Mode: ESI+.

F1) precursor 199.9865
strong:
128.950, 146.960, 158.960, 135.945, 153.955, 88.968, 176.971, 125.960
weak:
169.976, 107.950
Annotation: Reads as inorganic or metal-containing ion. Estimated probability 0.80. Elutes at 197 s.

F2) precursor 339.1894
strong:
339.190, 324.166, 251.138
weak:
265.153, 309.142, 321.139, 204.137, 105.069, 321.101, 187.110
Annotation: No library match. Ranked ion formulas (unconfirmed): C17H27N2O5+ (73% of fragment height). Low-mass fragments fit 105.069 C8H9+. Elutes at 198 s.

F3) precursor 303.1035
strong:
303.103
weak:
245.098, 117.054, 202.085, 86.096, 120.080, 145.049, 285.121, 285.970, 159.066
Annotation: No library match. Formula: undetermined. Low-mass fragments fit 159.066 C8H7N4+, 145.049 C6H9O4+, 117.054 C5H9O3+, 86.096 C5H12N+. Possible markers: 86.096 (leucine or isoleucine immonium). Elutes at 198 s.

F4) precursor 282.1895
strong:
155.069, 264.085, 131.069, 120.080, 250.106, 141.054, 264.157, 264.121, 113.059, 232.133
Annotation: Tentative composition C12H28NO6+. This spectrum alone may not be enough to confirm it. Estimated probability 0.64. Elutes at 199 s.
Peak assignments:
- 113.059 = C6H9O2+
- 131.069 = C6H11O3+
- 141.054 = C7H9O3+
- 155.069 = C8H11O3+

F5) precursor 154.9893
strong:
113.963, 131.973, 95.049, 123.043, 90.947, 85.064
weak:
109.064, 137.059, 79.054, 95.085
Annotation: Likely iron adduct ion: FeC4H7N2O+. Estimated probability 0.92. Elutes at 200 s.

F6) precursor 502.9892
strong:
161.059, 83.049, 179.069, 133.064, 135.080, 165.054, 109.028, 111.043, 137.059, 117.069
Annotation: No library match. Formula: undetermined. Low-mass fragments fit 137.059 C8H9O2+, 135.080 C9H11O+, 117.069 C9H9+, 111.043 C6H7O2+, 109.028 C6H5O2+, 83.049 C5H7O+. Elutes at 200 s.

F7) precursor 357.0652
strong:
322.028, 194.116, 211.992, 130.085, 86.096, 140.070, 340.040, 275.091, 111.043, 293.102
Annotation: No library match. Formula: undetermined. Neutral losses: NH3 to 340.040, H2O + NH3 to 322.028. Low-mass fragments fit 140.070 C7H10NO2+, 130.085 C6H12NO2+, 111.043 C6H7O2+, 86.096 C5H12N+. Possible markers: 86.096 (leucine or isoleucine immonium). Elutes at 201 s.

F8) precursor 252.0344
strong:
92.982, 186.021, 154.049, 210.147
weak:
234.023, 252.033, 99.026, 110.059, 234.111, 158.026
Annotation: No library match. Ranked ion formulas (unconfirmed): C8H14NO4S2+ (65% of fragment height). The first would be C8H13NO4S2 as [M+H]+. If C8H14NO4S2+: fragments: 234.023 C8H12NO3S2+, 186.021 C7H8NO3S+, 158.026 C6H8NO2S+, 154.049 C7H8NO3+, 110.059 C6H8NO+, 99.026 C5H7S+, 92.982 C2H5S2+. Neutral losses: H2O to 234.023. Elutes at 202 s.

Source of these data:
Source given for the study: environmental samples
Instrument: Q Exactive
Material: seawater dissolved organic matter
Extract: PPL solid-phase extraction
Setting: BEAST 2018 mesocosm experiment
Bloom: 3
Project: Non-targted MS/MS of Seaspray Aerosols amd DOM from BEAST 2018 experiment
Keywords: DOM, Seaspray, Aerosol
